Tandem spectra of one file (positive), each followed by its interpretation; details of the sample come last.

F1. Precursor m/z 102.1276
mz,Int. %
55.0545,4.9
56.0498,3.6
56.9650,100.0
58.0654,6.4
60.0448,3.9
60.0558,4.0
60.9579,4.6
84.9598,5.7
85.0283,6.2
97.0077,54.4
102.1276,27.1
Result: Best ion formula, uncertain: C6H16N+. Much of the strong signal is not assigned to this ion. Retention time: 4.0 min.

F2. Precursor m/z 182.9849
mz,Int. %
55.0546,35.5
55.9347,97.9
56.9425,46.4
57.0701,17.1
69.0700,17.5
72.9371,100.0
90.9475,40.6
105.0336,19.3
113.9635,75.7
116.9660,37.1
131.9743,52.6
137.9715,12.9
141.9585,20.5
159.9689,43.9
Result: Reads as inorganic or metal-containing ion. Estimated probability 0.80. Retention time: 3.9 min.

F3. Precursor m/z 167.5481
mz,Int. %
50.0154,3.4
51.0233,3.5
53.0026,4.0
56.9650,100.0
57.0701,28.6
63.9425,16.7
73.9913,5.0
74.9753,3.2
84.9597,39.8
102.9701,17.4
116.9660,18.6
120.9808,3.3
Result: Reads as inorganic or metal-containing ion. Estimated probability 0.80. Retention time: 4.0 min.

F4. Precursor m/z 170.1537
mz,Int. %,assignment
50.0154,10.7,C4H2+•
51.0235,7.3,C4H3+
53.0389,11.6,C4H5+
55.0546,87.4,C4H7+
56.9649,8.0,
57.0701,9.2,C4H9+
69.0699,11.0,C5H9+
72.0444,100.0,C3H6NO+ (loss of C7H14)
83.0858,7.3,C6H11+ (loss of C4H9NO)
89.0708,44.2,
95.0492,22.0,
111.0061,5.3,
158.1556,5.7,
170.1539,67.5,C10H20NO+ precursor
Result: Likely formula C10H19NO ([M+H]+, ion C10H20NO+). Estimated probability 0.80. Retention time: 3.9 min.

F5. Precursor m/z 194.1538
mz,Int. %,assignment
50.0155,4.4,C4H2+•
51.0234,5.0,C4H3+
55.0545,4.4,C4H7+
58.0654,6.8,C3H8N+
67.0543,9.5,C5H7+
70.0651,8.0,C4H8N+
79.0543,5.0,C6H7+
81.0698,7.0,C6H9+
84.0808,4.4,C5H10N+
93.0698,4.6,C7H9+
95.0490,5.0,C6H7O+ (loss of C6H13N)
107.0491,12.4,C7H7O+ (loss of C5H13N)
135.0440,10.2,
194.1539,100.0,C12H20NO+ precursor
Result: Likely formula C12H19NO ([M+H]+, ion C12H20NO+). Estimated probability 0.73. Retention time: 4.0 min.
Structure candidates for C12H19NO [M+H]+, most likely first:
- 1-azatricyclo[7.3.1.05,13]tridecan-2-one, O=C1CCC2CCCC3CCCN1C32, p=0.16
- none of these, p=0.84

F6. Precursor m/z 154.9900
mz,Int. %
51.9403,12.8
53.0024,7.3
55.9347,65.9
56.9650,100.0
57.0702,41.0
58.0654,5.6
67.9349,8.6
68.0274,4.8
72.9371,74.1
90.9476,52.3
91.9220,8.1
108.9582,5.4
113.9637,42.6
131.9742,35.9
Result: Reads as inorganic or metal-containing ion. Estimated probability 0.80. Retention time: 3.9 min.

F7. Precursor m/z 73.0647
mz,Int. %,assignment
53.0026,3.0,
55.0546,100.0,C4H7+ (loss of H2O)
57.0577,4.6,
60.9580,18.2,
61.8520,3.1,
68.9636,3.1,
73.0648,16.7,C4H9O+ precursor
Result: Likely formula C4H8O ([M+H]+, ion C4H9O+). Estimated probability 0.95. Retention time: 3.9 min.
Structure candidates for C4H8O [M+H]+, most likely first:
- Tetrahydrofuran, C1CCOC1, p=0.34
- Butanone, CCC(C)=O, p=0.08
- 2-methylpropanal, CC(C)C=O, p=0.06
- Cyclobutanol, OC1CCC1, p=0.03
- none of these, p=0.49

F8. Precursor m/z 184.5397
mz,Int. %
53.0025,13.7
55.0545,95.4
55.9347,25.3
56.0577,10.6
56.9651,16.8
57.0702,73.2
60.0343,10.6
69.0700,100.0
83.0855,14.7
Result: Formula: undetermined. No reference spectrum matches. Retention time: 4.0 min.

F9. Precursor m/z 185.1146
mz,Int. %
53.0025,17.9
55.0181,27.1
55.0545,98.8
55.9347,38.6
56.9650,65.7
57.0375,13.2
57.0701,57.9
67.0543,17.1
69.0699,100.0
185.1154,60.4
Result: Low-mass fragments fit 57.0701 C4H9+. Formula: undetermined. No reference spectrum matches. Retention time: 4.0 min.

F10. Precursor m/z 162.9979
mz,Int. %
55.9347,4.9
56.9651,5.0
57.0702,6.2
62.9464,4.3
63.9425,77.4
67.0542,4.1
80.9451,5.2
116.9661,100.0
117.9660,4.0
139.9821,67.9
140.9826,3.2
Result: Reads as inorganic or metal-containing ion. Estimated probability 0.80. Retention time: 3.9 min.

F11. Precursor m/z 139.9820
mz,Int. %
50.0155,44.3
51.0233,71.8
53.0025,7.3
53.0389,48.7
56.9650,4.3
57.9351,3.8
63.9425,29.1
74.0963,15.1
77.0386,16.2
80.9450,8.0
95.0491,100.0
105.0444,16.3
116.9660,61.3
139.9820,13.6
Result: Formula: undetermined. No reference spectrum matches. Retention time: 4.0 min.

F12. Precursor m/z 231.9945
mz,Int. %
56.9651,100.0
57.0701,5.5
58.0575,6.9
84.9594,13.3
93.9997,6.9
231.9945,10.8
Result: Reads as inorganic or metal-containing ion. A better scan would help confirm this. Estimated probability 0.78. Retention time: 3.9 min.

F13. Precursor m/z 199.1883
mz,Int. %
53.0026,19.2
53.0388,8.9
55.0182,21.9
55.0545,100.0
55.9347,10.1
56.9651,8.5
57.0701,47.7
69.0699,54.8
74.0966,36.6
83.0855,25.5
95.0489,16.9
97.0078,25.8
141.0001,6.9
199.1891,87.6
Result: Low-mass fragments fit 74.0966 C4H12N+. Formula: undetermined. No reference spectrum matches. Retention time: 4.0 min.

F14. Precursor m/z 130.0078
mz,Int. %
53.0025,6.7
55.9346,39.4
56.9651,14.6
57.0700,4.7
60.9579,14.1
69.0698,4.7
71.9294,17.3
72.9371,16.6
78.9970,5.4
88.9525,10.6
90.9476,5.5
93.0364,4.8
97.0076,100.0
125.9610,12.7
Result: Reads as inorganic or metal-containing ion. Estimated probability 0.80. Retention time: 4.0 min.

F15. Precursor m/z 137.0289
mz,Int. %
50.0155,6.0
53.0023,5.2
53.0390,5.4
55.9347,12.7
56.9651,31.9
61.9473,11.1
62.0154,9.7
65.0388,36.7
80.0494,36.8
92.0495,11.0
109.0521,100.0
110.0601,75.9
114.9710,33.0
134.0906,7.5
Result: Low-mass fragments fit 92.0495 C6H6N+, 65.0388 C5H5+. Formula: undetermined. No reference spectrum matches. Retention time: 3.9 min.

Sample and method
Organism or sample type: Homo sapiens
Mass spectrometer: Q Exactive
Study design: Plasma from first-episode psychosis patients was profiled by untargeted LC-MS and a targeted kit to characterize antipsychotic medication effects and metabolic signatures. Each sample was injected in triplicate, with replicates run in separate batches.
Clinical group: first episode psychosis
Material: plasma
Study: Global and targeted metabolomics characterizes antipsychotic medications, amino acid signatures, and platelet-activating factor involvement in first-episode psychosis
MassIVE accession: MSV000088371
